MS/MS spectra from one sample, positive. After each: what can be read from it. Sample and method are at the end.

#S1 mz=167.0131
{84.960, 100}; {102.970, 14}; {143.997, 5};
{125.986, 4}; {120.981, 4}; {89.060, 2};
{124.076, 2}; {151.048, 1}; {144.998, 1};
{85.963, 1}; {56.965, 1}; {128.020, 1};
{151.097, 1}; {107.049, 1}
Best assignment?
Reads as inorganic or metal-containing ion. RT 0.4 min.

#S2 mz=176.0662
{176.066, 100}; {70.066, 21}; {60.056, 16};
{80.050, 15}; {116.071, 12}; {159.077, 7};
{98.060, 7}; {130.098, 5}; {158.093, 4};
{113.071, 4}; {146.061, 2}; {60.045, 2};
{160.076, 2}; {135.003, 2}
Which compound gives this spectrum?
Ion formula probably C5H10N3O4+. Possibly formed in the source. RT 0.4 min.

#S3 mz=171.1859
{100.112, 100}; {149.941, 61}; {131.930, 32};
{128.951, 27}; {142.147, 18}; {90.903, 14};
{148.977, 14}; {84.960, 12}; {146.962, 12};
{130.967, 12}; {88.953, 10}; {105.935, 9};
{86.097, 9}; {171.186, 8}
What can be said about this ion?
Likely formula C10H22N2 ([M+H]+, ion C10H23N2+). Some main peaks are unassigned, so the spectrum may be mixed. RT 0.5 min.

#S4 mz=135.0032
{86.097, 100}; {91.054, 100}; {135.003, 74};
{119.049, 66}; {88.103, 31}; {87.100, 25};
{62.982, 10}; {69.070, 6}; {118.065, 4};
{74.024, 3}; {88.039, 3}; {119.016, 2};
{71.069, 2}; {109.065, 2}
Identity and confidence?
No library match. No formula scored well. RT 0.4 min.

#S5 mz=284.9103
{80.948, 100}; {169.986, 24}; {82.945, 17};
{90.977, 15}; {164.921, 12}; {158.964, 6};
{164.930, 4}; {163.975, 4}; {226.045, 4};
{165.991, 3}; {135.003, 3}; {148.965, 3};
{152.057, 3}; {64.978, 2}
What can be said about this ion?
Reads as inorganic or metal-containing ion. RT 0.3 min.

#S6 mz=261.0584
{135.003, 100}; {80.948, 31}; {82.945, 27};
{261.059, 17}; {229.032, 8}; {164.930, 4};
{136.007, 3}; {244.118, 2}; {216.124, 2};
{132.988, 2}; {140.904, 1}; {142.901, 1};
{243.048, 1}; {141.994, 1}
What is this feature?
Ion formula probably C8H14NaO8+. Some main peaks are unassigned, so the spectrum may be mixed. RT 0.3 min.

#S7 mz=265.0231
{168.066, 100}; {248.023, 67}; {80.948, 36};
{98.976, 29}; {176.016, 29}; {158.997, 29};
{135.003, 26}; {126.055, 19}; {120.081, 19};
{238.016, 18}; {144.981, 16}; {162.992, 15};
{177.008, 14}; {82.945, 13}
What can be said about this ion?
Reads as calcium adduct ion (CaC7H13O8+). A better scan would help confirm this. RT 0.5 min.

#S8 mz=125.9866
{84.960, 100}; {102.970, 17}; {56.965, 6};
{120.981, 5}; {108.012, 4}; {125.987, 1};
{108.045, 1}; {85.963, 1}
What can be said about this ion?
Reads as calcium adduct ion (CaC3H4NO2+). RT 0.4 min.

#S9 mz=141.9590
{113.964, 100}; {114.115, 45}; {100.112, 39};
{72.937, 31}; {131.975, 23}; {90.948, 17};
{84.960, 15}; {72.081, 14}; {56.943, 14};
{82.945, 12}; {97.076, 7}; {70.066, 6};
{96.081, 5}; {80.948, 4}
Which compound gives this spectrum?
Reads as inorganic or metal-containing ion. RT 0.4 min.

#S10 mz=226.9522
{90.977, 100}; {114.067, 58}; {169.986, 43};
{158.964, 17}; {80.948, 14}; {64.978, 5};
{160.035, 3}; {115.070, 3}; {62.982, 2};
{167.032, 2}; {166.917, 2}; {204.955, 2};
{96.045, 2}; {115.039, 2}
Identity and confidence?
Reads as inorganic or metal-containing ion. RT 0.3 min.

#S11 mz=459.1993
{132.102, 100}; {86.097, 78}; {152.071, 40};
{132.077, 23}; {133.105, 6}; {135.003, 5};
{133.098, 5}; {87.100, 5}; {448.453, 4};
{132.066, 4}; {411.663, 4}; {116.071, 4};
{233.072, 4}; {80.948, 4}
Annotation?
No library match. Candidate ion formulas, none certain: C21H27N6O6+ 0.59. If right, neutral C21H26N6O6, [M+H]+. Under C21H27N6O6+: fragment formulas: 152.071 C8H10NO2+, 135.003 C2H3N2O5+, 133.098 C5H13N2O2+, 132.102 C6H14NO2+, 132.077 C4H10N3O2+, 132.066 C5H10NO3+, 86.097 C5H12N+. RT 0.5 min.

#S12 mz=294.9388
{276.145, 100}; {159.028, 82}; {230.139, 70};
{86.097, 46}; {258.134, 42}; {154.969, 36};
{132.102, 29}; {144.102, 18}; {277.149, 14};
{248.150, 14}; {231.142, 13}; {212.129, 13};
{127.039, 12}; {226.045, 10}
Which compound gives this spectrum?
Reads as salt cluster ion (C4O4F6Na3+). A better scan would help confirm this. RT 0.3 min.

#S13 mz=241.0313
{184.980, 100}; {151.984, 59} <C3H6NO2S2+ (loss of C3H7NO2)>; {120.012, 39} <C3H6NO2S+>;
{122.027, 22} <C3H8NO2S+>; {74.024, 19} <C2H4NO2+>; {241.031, 18} <precursor>;
{200.077, 10}; {80.948, 10}; {218.088, 9};
{189.040, 9}; {86.097, 9} <C5H12N+>; {62.982, 8};
{161.045, 6}; {153.999, 6} <C3H8NO2S2+ (loss of C3H5NO2)>
Which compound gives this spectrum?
[M+H]+ of C6H12N2O4S2: Cystine, NC(CSSCC(N)C(=O)O)C(=O)O. Likely class: Carboxylic acids and derivatives. RT 0.4 min.
Structure candidates for C6H12N2O4S2 [M+H]+, most likely first: Cystine, NC(CSSCC(N)C(=O)O)C(=O)O 0.92; not listed 0.08

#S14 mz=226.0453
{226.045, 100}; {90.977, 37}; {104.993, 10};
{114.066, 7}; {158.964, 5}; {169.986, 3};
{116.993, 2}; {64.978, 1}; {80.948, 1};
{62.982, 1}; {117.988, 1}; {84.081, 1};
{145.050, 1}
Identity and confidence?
Reads as inorganic or metal-containing ion. RT 0.4 min.

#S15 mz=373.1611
{152.071, 100} <C8H10NO2+>; {196.035, 77}; {135.003, 38} <C2H3N2O5+>;
{80.948, 29}; {197.039, 25}; {221.004, 20} <C5H5N2O8+>;
{104.992, 14}; {116.993, 13} <C2HN2O4+>; {82.945, 9};
{153.074, 8}; {62.982, 8}; {138.907, 5};
{90.977, 5}; {328.103, 4}
What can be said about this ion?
Likely formula C16H21NO8 ([M+NH4]+, ion C16H25N2O8+). RT 0.4 min.
Structure candidates for C16H21NO8 [M+NH4]+, most likely first: CCOC(=O)C1OC(Oc2ccc(NC(C)=O)cc2)C(O)C(O)C1O (in silico) 0.15; CC(=O)Nc1ccc(OC2OC(COC(C)=O)C(O)C(O)C2O)cc1 0.07; not listed 0.78

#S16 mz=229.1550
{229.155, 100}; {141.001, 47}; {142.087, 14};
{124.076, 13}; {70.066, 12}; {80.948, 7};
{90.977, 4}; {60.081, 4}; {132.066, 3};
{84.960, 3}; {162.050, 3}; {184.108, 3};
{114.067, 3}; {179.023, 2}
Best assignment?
Composition C11H21N2O3+; not identified further. A better scan would help confirm this. RT 0.4 min.

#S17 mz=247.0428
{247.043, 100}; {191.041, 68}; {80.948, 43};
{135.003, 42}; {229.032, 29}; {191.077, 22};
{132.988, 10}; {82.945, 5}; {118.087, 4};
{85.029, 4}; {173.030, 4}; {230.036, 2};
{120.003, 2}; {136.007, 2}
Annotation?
Ion formula probably C7H12NaO8+. This spectrum alone may not be enough to confirm it. Some main peaks are unassigned, so the spectrum may be mixed. RT 0.3 min.

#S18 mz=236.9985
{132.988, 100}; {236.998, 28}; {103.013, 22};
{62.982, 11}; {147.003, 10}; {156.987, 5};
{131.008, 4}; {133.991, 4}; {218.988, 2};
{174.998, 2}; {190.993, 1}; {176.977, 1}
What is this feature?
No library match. Candidate ion formulas, none certain: C7H10O5PS+ 0.13. RT 0.3 min.

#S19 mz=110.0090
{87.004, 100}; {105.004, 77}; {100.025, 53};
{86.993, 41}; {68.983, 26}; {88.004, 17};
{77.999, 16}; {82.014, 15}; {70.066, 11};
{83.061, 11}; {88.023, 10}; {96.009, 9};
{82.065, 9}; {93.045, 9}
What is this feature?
Reads as magnesium adduct ion (MgC3H4NO2+). RT 0.4 min.

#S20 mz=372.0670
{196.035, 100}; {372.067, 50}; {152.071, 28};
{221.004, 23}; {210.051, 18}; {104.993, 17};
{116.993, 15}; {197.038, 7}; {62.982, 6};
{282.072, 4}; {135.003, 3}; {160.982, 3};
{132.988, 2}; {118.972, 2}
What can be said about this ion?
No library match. Candidate ion formulas, none certain: C15H19NO6PS+ 0.76. If right, neutral C15H18NO6PS, [M+H]+. Under C15H19NO6PS+: peaks explained: 221.004 C7H10O4PS+, 152.071 C8H10NO2+. Precursor loses C6H8O6 to 196.035. RT 0.5 min.

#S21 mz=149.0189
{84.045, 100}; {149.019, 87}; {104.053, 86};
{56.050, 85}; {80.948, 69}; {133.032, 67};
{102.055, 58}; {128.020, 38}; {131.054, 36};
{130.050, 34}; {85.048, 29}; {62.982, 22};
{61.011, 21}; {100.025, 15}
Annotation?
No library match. No formula scored well. RT 0.4 min.

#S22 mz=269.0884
{137.046, 100} <C5H5N4O+>; {135.003, 33} <C2H3N2O5+>; {80.948, 16};
{138.050, 6}; {176.066, 3}; {104.993, 3};
{82.945, 3}; {234.982, 2}; {138.043, 1};
{164.930, 1}; {138.907, 1}
Identity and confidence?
[M+H]+ of C10H12N4O5; best candidate, uncertain: Inosine, O=c1nc[nH]c2c1ncn2C1OC(CO)C(O)C1O. Likely class: Purine nucleosides. RT 0.4 min.
Structure candidates for C10H12N4O5 [M+H]+, most likely first: Inosine, O=c1nc[nH]c2c1ncn2C1OC(CO)C(O)C1O 0.65; Allopurinol riboside, OCC1OC(n2ncc3c(O)ncnc32)C(O)C1O 0.09; not listed 0.26

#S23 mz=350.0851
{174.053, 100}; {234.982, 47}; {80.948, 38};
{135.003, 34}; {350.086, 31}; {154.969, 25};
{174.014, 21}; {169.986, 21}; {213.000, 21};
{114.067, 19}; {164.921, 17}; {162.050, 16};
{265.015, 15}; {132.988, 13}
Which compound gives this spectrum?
Composition C14H17NNaO8+; not identified further. A better scan would help confirm this. RT 0.3 min.

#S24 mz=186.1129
{186.113, 100} <precursor>; {168.102, 13} <C9H14NO2+ (loss of H2O)>; {126.092, 10} <C7H12NO+ (loss of C2H4O2)>;
{128.071, 8} <C6H10NO2+ (loss of C3H6O)>; {84.960, 8}; {74.097, 8} <C4H12N+>;
{84.045, 8} <C4H6NO+>; {72.081, 6} <C4H10N+>; {114.067, 5};
{128.951, 4}; {109.065, 4} <C7H9O+ (loss of C2H7NO2)>; {169.036, 4};
{70.065, 3} <C4H8N+>; {135.008, 3}
What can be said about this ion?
Likely formula C9H15NO3 ([M+H]+, ion C9H16NO3+). RT 0.4 min.
Structure candidates for C9H15NO3 [M+H]+, most likely first: Ecgonine, CN1C2CCC1C(C(=O)O)C(O)C2 0.10; Otonecine, CN1CC=C(CO)C(=O)C(O)CC1 0.03; not listed 0.87

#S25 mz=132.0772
{90.055, 100} <C3H8NO2+ (loss of CH2N2)>; {132.077, 65} <precursor>; {86.097, 19};
{70.065, 8}; {86.060, 7}; {116.071, 4};
{87.055, 4}; {91.058, 4}; {114.066, 2};
{74.024, 2}; {68.050, 2}; {69.070, 1};
{87.100, 1}; {115.050, 1}
Identity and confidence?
[M+H]+ of C4H9N3O2, probably Creatine, CN(CC(=O)O)C(=N)N. Likely class: Carboxylic acids and derivatives. RT 0.3 min.
Structure candidates for C4H9N3O2 [M+H]+, most likely first: Creatine, CN(CC(=O)O)C(=N)N 0.89; not listed 0.11

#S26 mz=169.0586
{124.087, 100}; {151.048, 89} <C5H8N2NaO2+ (loss of H2O)>; {152.032, 35} <C5H7NNaO3+ (loss of NH3)>;
{109.076, 32}; {96.068, 13}; {169.059, 8} <precursor>;
{126.103, 8}; {152.051, 6}; {125.071, 6};
{147.025, 5}; {97.076, 5}; {124.037, 4} <C4H7NNaO2+ (loss of CH3NO)>;
{83.061, 3}; {128.020, 3}
Identity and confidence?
Composition C5H10N2NaO3+; not identified further. Likely class: Carboxylic acids and derivatives. RT 0.3 min.

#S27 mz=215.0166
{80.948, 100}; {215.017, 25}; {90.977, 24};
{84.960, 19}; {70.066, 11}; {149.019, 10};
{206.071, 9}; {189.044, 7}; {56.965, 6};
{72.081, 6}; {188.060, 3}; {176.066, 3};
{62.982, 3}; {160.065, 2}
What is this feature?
Reads as inorganic or metal-containing ion. RT 0.4 min.

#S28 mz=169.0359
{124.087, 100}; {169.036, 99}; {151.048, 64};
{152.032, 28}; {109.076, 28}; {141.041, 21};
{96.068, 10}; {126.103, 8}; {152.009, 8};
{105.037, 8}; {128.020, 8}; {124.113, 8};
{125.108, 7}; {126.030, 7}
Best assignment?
Composition C5H5N4O3+; not identified further. Some main peaks are unassigned, so the spectrum may be mixed. RT 0.3 min.

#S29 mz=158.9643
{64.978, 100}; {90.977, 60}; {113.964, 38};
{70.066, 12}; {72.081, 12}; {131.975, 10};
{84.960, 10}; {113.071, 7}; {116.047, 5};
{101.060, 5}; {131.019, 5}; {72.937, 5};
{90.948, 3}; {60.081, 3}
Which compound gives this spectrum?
Reads as inorganic or metal-containing ion. A better scan would help confirm this. RT 0.3 min.

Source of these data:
Organism: Homo sapiens
Acquired on: Q Exactive
Study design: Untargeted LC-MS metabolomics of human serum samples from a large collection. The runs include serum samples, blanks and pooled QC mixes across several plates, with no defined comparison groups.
This injection: material: serum
Title: U19 T1000 Serum Untargeted Metabolomics
